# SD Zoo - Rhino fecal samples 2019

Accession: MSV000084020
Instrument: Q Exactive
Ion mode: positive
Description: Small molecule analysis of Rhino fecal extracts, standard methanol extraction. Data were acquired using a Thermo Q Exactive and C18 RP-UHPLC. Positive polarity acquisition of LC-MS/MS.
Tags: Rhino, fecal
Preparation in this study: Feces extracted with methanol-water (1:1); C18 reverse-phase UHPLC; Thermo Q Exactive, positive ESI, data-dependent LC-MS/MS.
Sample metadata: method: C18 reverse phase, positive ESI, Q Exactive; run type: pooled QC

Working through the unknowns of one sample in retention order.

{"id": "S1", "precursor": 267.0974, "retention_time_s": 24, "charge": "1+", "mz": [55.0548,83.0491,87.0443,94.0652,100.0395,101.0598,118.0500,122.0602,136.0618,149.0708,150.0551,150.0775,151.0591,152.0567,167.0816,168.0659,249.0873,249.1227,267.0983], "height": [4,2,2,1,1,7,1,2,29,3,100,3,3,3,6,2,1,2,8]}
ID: Tentative formulas, best first: C12H15N2O5+ 0.83. The first would be C12H14N2O5 as [M+H]+. Assuming C12H15N2O5+: fragment formulas: 167.0816 C8H11N2O2+, 150.0551 C8H8NO2+, 101.0598 C5H9O2+.

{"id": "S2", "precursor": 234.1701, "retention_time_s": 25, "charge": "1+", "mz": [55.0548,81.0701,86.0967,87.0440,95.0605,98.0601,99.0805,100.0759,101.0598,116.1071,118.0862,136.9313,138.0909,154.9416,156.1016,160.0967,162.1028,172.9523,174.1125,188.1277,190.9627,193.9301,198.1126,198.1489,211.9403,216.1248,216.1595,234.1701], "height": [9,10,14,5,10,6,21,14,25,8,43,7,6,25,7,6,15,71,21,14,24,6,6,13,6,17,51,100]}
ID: Ion C11H24NO4+, likely [M+H]+ of C11H23NO4; structure open. (p = 0.72).
Annotated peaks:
  m/z 234.1701 precursor
  m/z 216.1595 C11H22NO3+ (H2O lost)
  m/z 198.1489 C11H20NO2+ (2 H2O lost)
  m/z 188.1277 C9H18NO3+ (C2H6O lost)
  m/z 174.1125 C8H16NO3+ (C3H8O lost)
  m/z 160.0967 C7H14NO3+ (C4H10O lost)
  m/z 156.1016 C8H14NO2+ (C3H10O2 lost)
  m/z 138.0909 C8H12NO+ (C3H12O3 lost)
  m/z 118.0862 C5H12NO2+
  m/z 116.1071 C6H14NO+
  m/z 101.0598 C5H9O2+
  m/z 100.0759 C5H10NO+
  m/z 99.0805 C6H11O+
  m/z 98.0601 C5H8NO+
  m/z 87.0440 C4H7O2+
  m/z 86.0967 C5H12N+
  m/z 81.0701 C6H9+
  m/z 55.0548 C4H7+

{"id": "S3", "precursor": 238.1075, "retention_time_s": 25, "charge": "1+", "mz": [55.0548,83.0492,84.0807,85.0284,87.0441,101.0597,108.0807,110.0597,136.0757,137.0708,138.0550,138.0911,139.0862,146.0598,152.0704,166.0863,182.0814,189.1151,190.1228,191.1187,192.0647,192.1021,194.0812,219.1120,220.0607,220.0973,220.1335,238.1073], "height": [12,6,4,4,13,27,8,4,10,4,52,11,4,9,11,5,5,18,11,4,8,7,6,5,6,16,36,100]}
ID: Ion C12H16NO4+, likely [M+H]+ of C12H15NO4; structure open. (p = 0.72).
Annotated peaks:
  m/z 238.1073 precursor
  m/z 220.0973 C12H14NO3+ (H2O lost)
  m/z 194.0812 C10H12NO3+ (C2H4O lost)
  m/z 192.1021 C11H14NO2+ (CH2O2 lost)
  m/z 192.0647 C10H10NO3+ (C2H6O lost)
  m/z 182.0814 C9H12NO3+ (C3H4O lost)
  m/z 166.0863 C9H12NO2+ (C3H4O2 lost)
  m/z 152.0704 C8H10NO2+ (C4H6O2 lost)
  m/z 146.0598 C9H8NO+ (C3H8O3 lost)
  m/z 138.0911 C8H12NO+
  m/z 138.0550 C7H8NO2+
  m/z 136.0757 C8H10NO+
  m/z 110.0597 C6H8NO+
  m/z 108.0807 C7H10N+
  m/z 101.0597 C5H9O2+
  m/z 87.0441 C4H7O2+
  m/z 85.0284 C4H5O2+
  m/z 84.0807 C5H10N+
  m/z 83.0492 C5H7O+
  m/z 55.0548 C4H7+
